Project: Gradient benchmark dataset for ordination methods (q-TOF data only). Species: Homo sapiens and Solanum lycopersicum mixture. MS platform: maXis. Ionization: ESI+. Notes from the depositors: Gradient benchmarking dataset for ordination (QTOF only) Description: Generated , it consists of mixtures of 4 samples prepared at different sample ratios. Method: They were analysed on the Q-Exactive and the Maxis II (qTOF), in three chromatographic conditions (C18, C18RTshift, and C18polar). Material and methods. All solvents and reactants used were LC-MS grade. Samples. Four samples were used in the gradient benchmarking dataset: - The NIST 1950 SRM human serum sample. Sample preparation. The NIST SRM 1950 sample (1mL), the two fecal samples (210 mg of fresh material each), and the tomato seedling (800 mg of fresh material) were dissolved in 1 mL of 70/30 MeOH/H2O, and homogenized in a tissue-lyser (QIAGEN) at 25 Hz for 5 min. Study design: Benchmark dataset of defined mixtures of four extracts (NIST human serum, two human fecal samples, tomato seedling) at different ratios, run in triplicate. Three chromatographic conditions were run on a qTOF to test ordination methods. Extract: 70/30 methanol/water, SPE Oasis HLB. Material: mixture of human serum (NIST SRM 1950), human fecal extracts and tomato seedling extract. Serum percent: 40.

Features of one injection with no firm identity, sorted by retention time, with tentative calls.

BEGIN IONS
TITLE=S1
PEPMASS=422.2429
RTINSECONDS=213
130.0643 100 C9H8N+
168.1022 35 C9H14NO2+
180.1017 30 C10H14NO2+
108.0802 10 C7H10N+
131.0677 7
169.1070 6
150.0914 6 C9H12NO+
293.1873 6
295.1412 4
286.0259 4
126.0897 3
275.1795 2
385.3124 2
161.1303 2
END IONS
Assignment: Likely formula C25H31N3O3 ([M+H]+, ion C25H32N3O3+).

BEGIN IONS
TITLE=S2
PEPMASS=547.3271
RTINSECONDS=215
422.2434 100
255.1493 42 C16H19N2O+
423.2461 28
547.3278 13 C32H43N4O4+ precursor
256.1524 7
424.2498 4
362.2214 3
271.1446 3
END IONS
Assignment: Likely formula C32H42N4O4 ([M+H]+, ion C32H43N4O4+). Class: Tetrapyrroles and derivatives.

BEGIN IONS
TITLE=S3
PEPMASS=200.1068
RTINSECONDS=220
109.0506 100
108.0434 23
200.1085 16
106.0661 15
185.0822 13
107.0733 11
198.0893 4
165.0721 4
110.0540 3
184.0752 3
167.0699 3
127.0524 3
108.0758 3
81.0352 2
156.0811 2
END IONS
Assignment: Ion formula C13H14NO+; adduct and structure open. A better scan would help confirm this. Some main peaks are unassigned, so the spectrum may be mixed.

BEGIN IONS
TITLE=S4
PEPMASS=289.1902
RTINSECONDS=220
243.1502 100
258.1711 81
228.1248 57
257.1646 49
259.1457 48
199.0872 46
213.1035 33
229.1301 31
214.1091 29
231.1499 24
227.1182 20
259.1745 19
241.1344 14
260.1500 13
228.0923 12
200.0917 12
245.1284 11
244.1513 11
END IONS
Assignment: Best ion formula, uncertain: C17H25N2O2+. A better scan would help confirm this.

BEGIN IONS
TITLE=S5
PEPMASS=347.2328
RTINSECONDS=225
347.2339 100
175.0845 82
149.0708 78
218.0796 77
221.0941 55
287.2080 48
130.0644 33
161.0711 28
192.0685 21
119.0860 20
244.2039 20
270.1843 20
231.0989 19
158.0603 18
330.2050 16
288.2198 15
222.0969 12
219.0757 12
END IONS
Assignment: Precursor loses NH3 to 330.2050. Fragments with one fitting formula: 130.0644 C9H8N+. Commonly read as 130.0644 (indole methylene), though other structures fit.

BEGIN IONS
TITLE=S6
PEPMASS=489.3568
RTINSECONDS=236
205.1582 100 C14H21O+
189.1626 71 C14H21+
219.1756 66
201.1629 63 C15H21+
407.3317 59
187.1469 50 C14H19+
425.3419 36 C29H45O2+ loss of CH2O2 + H2O
203.1800 35
408.3309 28
163.1117 26 C11H15O+
147.1170 26 C11H15+
159.1178 24
175.1463 23
177.1643 23
145.1002 21 C11H13+
161.1315 16 C12H17+
163.1489 15
215.1761 15
END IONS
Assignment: [M+H]+ of C30H48O5; probably euscaphic acid, CC1CCC2(C(=O)O)CCC3(C)C(=CCC4C5(C)CC(O)C(O)C(C)(C)C5CCC43C)C2C1(C)O or a near isomer. Class: Prenol lipids.
Candidates for C30H48O5 [M+H]+, with the chance of each: euscaphic acid, CC1CCC2(C(=O)O)CCC3(C)C(=CCC4C5(C)CC(O)C(O)C(C)(C)C5CCC43C)C2C1(C)O: 24%; arjunic acid, CC1(C)CCC2(C(=O)O)CCC3(C)C(=CCC4C5(C)CC(O)C(O)C(C)(C)C5CCC43C)C2C1O: 7%; CC(C(=O)O)C1(O)CCC2C3=CCC4C5(C)CC(O)C(O)C(C)(C)C5CCC4(C)C3(C)CCC21C: 4%; CC1(C)CCC2(C(=O)O)CCC3(C)C(=CCC4C5(C)CC(O)C(O)C(C)(C)C5CCC43C)C2(O)C1: 4%; something else: 61%

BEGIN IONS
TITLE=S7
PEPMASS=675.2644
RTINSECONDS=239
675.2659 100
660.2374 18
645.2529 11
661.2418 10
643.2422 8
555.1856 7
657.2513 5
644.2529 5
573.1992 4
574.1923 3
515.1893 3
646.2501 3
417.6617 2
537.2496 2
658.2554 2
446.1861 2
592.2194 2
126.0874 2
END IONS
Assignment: Precursor loses H2O to 657.2513, CH2O to 645.2529.

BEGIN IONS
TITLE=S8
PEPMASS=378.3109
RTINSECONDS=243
305.2941 100 C20H37N2+ loss of C2H3NO2
332.3076 37
378.3088 29 C22H40N3O2+ precursor
334.3180 25
306.2992 25
133.9644 12
96.0697 8
339.2228 8
335.3219 8
135.0877 8
122.0843 7
335.1637 6
95.0649 6
343.2734 6 C22H35N2O+ loss of H2O + NH3
357.2196 6
229.0737 5
303.2754 5
240.2719 5
END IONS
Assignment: Ion formula C22H40N3O2+; adduct and structure open. Class: Carboxylic acids and derivatives. A better scan would help confirm this.
Candidates for C22H39N3O2 [M+H]+, with the chance of each: CCCCCCC=CCCCCCCCCNC(Cc1cnc[nH]1)C(=O)O (in silico): 6%; CCCCCCCCCCCCCCCC1NC(C(=O)O)Cc2[nH]cnc21 (in silico): 5%; something else: 89%

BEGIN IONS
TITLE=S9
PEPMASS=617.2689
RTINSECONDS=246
283.0193 100
335.2561 37 C21H35O3+
540.0040 30
477.9898 27
558.0233 17
476.0007 13
331.9524 12
180.0997 9
336.2633 9
393.9675 9
284.0215 7
455.9728 7
457.9738 7
415.9705 7
159.1124 6
395.9484 6
615.3124 6
149.0938 6 C8H14NaO+
END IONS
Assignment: Likely formula C27H47O12P ([M+Na]+, ion C27H47NaO12P+). Class: Glycerophospholipids.

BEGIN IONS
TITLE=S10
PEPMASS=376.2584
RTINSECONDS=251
376.2595 100 C21H34N3O3+ precursor
292.2014 38 C16H26N3O2+ loss of C5H8O
302.1855 37 C17H24N3O2+ loss of C4H10O
209.1281 26 C11H17N2O2+ loss of C10H17NO
293.1883 21
275.1761 15
208.1445 7 C11H18N3O+ loss of C10H16O2
218.1283 7 C12H16N3O+ loss of C9H18O2
303.1911 6
210.1268 5
126.0538 4 C6H8NO2+
357.2783 4
358.2490 3 C21H32N3O2+ loss of H2O
219.1124 3 C12H15N2O2+ loss of C9H19NO
294.1874 3
125.0671 3
147.1175 2
105.0689 2 C8H9+
END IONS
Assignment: [M+H]+ of C21H33N3O3; a weak lead is CC(C)(C)C(=O)Nc1cc(NC(=O)C(C)(C)C)cc(NC(=O)C(C)(C)C)c1 or something close to it. Class: Benzene and substituted derivatives.
Candidates for C21H33N3O3 [M+H]+, with the chance of each: CC(C)(C)C(=O)Nc1cc(NC(=O)C(C)(C)C)cc(NC(=O)C(C)(C)C)c1: 40%; something else: 60%

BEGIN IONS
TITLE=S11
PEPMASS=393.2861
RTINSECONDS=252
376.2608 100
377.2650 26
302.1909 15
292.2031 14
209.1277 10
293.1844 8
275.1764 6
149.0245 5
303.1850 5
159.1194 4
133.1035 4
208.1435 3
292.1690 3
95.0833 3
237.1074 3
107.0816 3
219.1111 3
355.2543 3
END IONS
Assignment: Best ion formula, uncertain: C21H37N4O3+. This ion alone may not settle the call.

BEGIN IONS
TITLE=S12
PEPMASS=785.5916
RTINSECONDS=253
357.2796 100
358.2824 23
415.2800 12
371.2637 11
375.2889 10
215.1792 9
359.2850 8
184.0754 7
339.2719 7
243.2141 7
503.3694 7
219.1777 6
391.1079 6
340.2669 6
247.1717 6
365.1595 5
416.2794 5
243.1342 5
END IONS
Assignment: Ion formula C48H81O8+; adduct and structure open.

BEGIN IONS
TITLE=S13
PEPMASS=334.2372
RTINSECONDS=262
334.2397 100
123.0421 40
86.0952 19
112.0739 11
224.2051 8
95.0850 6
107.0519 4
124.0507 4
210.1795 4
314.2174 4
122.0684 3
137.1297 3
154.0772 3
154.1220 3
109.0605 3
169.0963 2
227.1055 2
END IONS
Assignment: Fragments with one fitting formula: 154.1220 C9H16NO+, 95.0850 C7H11+.

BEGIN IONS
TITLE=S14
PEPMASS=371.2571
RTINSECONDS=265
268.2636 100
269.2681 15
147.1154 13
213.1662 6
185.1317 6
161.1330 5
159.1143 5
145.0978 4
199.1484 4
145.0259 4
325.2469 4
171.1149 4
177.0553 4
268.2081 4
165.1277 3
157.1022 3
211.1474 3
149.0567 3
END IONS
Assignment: Ion formula C24H35O3+; adduct and structure open. A better scan would help confirm this. Some main peaks are unassigned, so the spectrum may be mixed.

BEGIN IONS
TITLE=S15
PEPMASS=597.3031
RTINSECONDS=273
337.2740 100 C21H37O3+
338.2768 22
109.1003 13 C8H13+
337.2169 6
165.0903 5 C10H13O2+
161.1324 4 C12H17+
257.1606 4
261.0374 4 C13H9O6+
263.2328 3
358.1609 3
163.1488 3
162.1135 3
119.0821 3
137.1290 3
184.0743 3
97.1007 3
111.0804 3
151.1476 3
END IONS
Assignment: Probably LPI 18:2, C27H49O12P, as [M+H]+.

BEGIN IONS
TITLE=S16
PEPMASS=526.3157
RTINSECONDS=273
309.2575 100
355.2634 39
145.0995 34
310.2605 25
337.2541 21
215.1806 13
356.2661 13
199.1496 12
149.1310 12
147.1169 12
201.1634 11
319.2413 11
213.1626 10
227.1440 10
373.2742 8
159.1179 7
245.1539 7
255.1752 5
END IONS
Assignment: Fragments with one fitting formula: 147.1169 C11H15+.

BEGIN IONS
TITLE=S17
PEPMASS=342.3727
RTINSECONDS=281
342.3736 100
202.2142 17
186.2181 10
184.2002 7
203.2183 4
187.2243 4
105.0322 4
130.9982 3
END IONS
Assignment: Best ion formula, uncertain: C22H48NO+. A better scan would help confirm this.

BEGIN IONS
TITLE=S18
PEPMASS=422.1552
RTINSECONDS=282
270.1396 100 C16H17FN3+ loss of C4H8O4S
422.1539 32 C20H25FN3O4S+ precursor
284.1549 20 C17H19FN3+ loss of C3H6O4S
271.1423 17
344.1759 13 C19H23FN3O2+ loss of CH2O2S
256.1241 11
342.1620 8
242.1086 8
201.0814 5 C12H10FN2+
343.1696 5
285.1570 5
282.1430 4
328.1474 4
255.1171 3
257.1323 3
345.1801 3
241.1015 3
300.1123 2
END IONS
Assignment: [M+H]+ of C20H24FN3O4S; a weak lead is CC(C)c1nc(N(C)S(C)(=O)=O)nc(-c2ccc(F)cc2)c1C=CC1OCCO1 or something close to it.

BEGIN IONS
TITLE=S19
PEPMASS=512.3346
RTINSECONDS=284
184.0729 100 C5H15NO4P+
104.1049 15
512.3366 11 C24H51NO8P+ precursor
185.0752 10
494.3224 8 C24H49NO7P+ loss of H2O
124.9983 7
144.0759 3
329.2694 3
END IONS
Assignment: A weak lead: LPC 16:0;O, C24H50NO8P, [M+H]+. A better scan would help confirm this.

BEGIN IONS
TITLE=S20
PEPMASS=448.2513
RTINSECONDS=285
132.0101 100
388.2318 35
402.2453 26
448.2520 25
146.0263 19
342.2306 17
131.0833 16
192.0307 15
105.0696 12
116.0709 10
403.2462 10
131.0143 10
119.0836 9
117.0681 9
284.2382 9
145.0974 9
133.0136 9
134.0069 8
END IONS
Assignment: Precursor loses CH2O2 to 402.2453. Fragments with one fitting formula: 116.0709 C5H10NO2+, 105.0696 C8H9+.

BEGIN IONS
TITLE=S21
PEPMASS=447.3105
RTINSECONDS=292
315.2332 100
411.2880 78 C27H39O3+ loss of 2 H2O
429.3003 67 C27H41O4+ loss of H2O
297.2202 50 C21H29O+ loss of C6H14O4
173.1315 47 C13H17+
187.1476 45 C14H19+
133.1008 32 C10H13+
185.1336 31
279.2107 25
159.1155 24 C12H15+
145.1012 22 C11H13+
333.2412 21 C21H33O3+ loss of C6H10O2
447.3076 20 C27H43O5+ precursor
316.2375 20
412.2933 20
197.1311 16 C15H17+
175.1097 16
430.3011 15
END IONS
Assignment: Likely formula C27H42O5 ([M+H]+, ion C27H43O5+). Class: Prenol lipids.
Candidates for C27H42O5 [M+H]+, with the chance of each: CC1CCC2(OC1)OC1CC3C4CCC5CC(O)C(O)CC5(C)C4CC(=O)C3(C)C1C2C: 25%; CC1CCC2(OC1)OC1CC3C4CCC5CC(O)CCC5(C)C4CC(=O)C3(C)C1(O)C2C: 12%; CC1CCC2(OC1)OC1(O)CC3C4CCC5CC(O)CCC5(C)C4CC(=O)C3(C)C1C2C: 4%; something else: 59%

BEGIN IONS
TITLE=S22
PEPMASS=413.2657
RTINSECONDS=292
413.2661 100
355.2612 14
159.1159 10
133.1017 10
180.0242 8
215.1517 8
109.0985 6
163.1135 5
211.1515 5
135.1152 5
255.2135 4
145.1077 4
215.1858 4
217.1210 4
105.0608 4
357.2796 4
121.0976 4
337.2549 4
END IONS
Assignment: Likely formula C24H38O4 ([M+Na]+, ion C24H38NaO4+).

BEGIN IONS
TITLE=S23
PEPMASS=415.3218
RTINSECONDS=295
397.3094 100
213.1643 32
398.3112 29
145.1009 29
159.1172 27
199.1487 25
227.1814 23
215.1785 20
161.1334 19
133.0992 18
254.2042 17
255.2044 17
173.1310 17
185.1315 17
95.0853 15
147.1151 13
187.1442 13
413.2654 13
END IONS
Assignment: Best ion formula, uncertain: C27H43O3+. A better scan would help confirm this.

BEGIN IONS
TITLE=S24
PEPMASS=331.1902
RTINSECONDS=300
215.1069 100 C14H15O2+ loss of C6H12O2
285.1854 42
267.1752 32
191.1063 28 C12H15O2+ loss of C8H12O2
225.1264 27 C16H17O+ loss of C4H10O3
243.1395 25
197.0962 21 C14H13O+ loss of C6H14O3
173.0589 19 C11H9O2+ loss of C9H18O2
216.1099 16
229.1229 16
286.1894 11
217.1233 10
187.0762 10
203.1049 10 C13H15O2+ loss of C7H12O2
205.1206 9 C13H17O2+ loss of C7H10O2
242.1292 9
201.0896 8 C13H13O2+ loss of C7H14O2
175.0753 8 C11H11O2+ loss of C9H16O2
END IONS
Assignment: [M+H]+ of C20H26O4; best candidate, uncertain: Carnosol, CC(C)c1cc2c(c(O)c1O)C13CCCC(C)(C)C1CC2OC3=O. Class: Prenol lipids.
Candidates for C20H26O4 [M+H]+, with the chance of each: Carnosol, CC(C)c1cc2c(c(O)c1O)C13CCCC(C)(C)C1CC2OC3=O: 64%; CC(C)c1cc2c(c(O)c1O)C1C3CCC(C)(C)C1CC2OC3=O: 5%; CC(C)c1cc(O)c2c(c1O)C1CC3C(C)(C)CCCC23C(=O)O1: 4%; CC(C)C1=CC(=O)C2=C(CCC3C(C)(C)CCCC23C(=O)O)C1=O: 3%; something else: 24%

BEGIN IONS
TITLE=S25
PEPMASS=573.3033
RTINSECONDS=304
313.2734 100 C19H37O3+
314.2763 21
155.0104 13 C3H8O5P+
98.9826 4
239.2380 4
173.0214 4
261.0376 3
END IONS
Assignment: Best ion formula, uncertain: C25H50O12P+. This ion alone may not settle the call.
